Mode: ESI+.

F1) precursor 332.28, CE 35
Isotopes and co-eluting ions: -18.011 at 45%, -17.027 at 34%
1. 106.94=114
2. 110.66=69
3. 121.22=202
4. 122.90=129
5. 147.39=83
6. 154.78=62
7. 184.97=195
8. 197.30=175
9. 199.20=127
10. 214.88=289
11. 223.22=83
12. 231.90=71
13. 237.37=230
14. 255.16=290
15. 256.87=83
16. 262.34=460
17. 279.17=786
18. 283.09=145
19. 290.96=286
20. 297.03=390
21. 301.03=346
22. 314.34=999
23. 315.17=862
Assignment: Ion formula probably C18H38NO4+. The call may need more than this one scan. RT = 94.5 min

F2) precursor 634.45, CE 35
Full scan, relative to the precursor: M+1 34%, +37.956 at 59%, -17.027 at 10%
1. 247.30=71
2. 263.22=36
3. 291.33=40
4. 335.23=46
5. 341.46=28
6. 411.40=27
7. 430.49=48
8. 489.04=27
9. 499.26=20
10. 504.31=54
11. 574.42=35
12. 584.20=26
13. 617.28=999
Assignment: Ion formula probably C33H64NO10+. The call may need more than this one scan. RT = 94.8 min

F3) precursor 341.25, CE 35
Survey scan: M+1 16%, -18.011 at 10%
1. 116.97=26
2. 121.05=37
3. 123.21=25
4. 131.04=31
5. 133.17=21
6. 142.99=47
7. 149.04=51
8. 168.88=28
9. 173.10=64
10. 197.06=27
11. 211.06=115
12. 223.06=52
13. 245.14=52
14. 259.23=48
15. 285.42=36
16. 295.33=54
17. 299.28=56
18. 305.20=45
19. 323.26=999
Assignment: Ion formula probably C23H33O2+. The call may need more than this one scan. RT = 94.8 min

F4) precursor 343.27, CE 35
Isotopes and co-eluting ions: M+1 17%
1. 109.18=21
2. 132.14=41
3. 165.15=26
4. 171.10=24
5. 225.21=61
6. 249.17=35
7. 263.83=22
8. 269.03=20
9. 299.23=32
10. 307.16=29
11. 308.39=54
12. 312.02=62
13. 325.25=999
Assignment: Ion formula probably C20H39O2S+. The call may need more than this one scan. RT = 95.1 min

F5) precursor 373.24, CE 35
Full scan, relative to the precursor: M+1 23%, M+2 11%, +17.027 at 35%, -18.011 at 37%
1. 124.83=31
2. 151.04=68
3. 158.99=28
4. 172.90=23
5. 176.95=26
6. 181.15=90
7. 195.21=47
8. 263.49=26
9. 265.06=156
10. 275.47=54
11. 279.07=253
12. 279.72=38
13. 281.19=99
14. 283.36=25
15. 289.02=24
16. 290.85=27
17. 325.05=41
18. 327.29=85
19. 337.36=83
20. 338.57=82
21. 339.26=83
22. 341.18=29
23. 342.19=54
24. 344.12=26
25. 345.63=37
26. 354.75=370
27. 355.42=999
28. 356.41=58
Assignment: Ion formula probably C23H33O4+. The call may need more than this one scan. RT = 95.2 min

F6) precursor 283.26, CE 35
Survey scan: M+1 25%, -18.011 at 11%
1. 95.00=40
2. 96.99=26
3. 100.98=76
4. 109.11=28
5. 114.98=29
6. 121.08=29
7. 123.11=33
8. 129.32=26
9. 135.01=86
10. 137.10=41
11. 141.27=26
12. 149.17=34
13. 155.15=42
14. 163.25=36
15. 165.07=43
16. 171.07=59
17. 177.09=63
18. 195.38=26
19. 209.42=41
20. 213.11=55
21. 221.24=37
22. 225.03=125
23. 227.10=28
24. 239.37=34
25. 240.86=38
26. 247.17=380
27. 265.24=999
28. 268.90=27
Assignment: Ion formula probably C18H35O2+. The call may need more than this one scan. RT = 95.3 min

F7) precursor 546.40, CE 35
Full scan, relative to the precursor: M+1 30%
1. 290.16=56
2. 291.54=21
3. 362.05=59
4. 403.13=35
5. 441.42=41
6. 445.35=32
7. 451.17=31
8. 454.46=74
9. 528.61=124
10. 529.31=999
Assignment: Ion formula probably C29H56NO8+. The call may need more than this one scan. RT = 95.3 min

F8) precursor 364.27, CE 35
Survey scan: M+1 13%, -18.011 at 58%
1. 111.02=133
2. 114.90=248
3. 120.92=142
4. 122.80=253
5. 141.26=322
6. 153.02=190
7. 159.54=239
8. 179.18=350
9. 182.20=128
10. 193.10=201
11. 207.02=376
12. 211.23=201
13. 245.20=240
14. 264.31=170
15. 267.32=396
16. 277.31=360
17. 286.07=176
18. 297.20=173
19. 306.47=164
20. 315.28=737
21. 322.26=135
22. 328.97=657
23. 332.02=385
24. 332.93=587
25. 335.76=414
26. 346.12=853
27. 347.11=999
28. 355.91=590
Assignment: Ion formula probably C18H38NO6+. The call may need more than this one scan. RT = 95.5 min

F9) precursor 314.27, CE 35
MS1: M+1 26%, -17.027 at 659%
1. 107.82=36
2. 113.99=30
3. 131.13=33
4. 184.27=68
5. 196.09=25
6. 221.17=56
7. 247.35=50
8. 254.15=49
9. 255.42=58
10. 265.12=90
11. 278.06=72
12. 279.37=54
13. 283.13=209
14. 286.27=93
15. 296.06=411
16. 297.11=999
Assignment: Ion formula probably C18H36NO3+. The call may need more than this one scan. RT = 95.8 min

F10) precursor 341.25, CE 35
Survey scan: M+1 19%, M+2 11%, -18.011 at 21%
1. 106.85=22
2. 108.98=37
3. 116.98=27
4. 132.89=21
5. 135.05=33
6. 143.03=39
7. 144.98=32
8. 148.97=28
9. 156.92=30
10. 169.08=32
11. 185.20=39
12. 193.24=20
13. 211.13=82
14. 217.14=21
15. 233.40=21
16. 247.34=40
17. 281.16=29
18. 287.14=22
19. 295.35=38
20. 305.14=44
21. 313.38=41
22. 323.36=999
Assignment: Ion formula probably C23H33O2+. The call may need more than this one scan. RT = 96.1 min

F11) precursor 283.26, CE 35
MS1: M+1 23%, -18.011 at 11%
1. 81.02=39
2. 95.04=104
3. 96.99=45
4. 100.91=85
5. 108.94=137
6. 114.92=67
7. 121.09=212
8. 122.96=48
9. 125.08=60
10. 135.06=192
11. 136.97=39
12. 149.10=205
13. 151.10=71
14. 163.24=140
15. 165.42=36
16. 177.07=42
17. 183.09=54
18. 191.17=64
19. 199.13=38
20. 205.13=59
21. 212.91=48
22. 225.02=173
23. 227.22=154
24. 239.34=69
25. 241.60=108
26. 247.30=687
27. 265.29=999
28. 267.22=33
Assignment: Ion formula probably C18H35O2+. A better scan would help confirm this. RT = 96.1 min

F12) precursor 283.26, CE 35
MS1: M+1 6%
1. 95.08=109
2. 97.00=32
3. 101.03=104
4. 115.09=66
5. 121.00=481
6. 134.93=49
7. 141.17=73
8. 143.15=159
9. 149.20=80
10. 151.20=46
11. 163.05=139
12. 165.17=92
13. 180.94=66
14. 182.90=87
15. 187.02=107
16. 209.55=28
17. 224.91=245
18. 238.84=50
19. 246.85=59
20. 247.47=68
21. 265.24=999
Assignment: Ion formula probably C18H35O2+. The call may need more than this one scan. RT = 97.0 min

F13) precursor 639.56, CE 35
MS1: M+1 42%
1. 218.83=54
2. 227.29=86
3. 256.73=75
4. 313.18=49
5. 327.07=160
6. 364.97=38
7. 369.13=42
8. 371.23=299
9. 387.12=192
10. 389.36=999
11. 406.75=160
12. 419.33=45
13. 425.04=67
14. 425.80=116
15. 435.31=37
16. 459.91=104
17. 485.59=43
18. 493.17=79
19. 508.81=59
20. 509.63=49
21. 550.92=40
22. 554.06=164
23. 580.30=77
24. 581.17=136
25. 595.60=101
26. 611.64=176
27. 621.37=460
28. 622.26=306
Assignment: Ion formula probably C39H75O6+. Another ion of the same compound would help confirm this. RT = 98.1 min

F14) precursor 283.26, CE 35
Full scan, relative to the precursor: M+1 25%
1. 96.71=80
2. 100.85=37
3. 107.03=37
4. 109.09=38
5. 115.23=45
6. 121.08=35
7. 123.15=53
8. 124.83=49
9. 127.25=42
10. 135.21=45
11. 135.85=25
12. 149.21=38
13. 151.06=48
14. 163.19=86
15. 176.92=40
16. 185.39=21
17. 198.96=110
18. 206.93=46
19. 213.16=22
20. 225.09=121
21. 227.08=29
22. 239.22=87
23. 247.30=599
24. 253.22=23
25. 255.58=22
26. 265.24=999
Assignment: Ion formula probably C18H35O2+. The call may need more than this one scan. RT = 98.1 min

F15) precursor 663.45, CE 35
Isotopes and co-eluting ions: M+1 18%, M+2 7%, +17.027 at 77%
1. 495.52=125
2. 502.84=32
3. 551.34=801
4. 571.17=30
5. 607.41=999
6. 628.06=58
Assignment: Ion formula probably C42H64O4P+. A better scan would help confirm this. RT = 98.2 min

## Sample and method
MS platform: LTQ-FT (Thermo Fisher Scientific)
Run details: a blank or control run
Project: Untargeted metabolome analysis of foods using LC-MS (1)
